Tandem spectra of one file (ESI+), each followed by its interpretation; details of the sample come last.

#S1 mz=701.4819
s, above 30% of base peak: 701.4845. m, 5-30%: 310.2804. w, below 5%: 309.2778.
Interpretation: Tentative composition C36H70NaO11+. This ion alone may not settle the call. Observed at 9.0 min.

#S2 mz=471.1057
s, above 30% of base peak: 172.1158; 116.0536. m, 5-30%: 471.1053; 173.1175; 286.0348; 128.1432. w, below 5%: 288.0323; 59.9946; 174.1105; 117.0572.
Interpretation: Reads as aluminium adduct ion (AlC17H25O12Na+). Observed at 9.4 min.

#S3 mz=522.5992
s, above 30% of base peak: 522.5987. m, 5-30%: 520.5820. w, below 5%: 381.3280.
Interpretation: Tentative composition C36H76N+. Observed at 10.7 min.

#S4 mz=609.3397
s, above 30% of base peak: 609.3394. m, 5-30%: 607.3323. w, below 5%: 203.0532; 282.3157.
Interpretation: Tentative composition C34H50NaO8+. Observed at 12.1 min.

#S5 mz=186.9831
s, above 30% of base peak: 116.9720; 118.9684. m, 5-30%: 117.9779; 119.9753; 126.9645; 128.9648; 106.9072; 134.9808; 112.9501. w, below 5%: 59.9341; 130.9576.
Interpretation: Likely inorganic or metal-containing ion. Observed at 12.3 min.

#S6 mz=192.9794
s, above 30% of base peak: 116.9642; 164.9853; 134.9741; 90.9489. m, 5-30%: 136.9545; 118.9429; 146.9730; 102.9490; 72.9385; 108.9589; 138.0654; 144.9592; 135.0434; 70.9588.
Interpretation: Likely inorganic or metal-containing ion. Observed at 13.3 min.

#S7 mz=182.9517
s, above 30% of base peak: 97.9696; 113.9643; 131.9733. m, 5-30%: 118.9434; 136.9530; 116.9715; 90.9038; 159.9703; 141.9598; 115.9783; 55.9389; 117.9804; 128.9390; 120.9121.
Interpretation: Likely inorganic or metal-containing ion. Observed at 13.5 min.

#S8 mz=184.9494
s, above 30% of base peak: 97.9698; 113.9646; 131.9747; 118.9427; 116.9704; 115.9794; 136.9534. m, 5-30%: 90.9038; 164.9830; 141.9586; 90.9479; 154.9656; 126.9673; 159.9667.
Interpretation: Likely inorganic or metal-containing ion. Observed at 13.5 min.

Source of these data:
Source given for the study: food metagenome
Acquired on: maXis
Method: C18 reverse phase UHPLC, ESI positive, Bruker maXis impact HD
Material: Grain_mixtures_zoo_foods_other_plant
Food category: food_source_complex
Setting: solid material, frozen
Extract: ethanol-water (19:1)
Project: GFOP - Food - Beverage - Data set 1
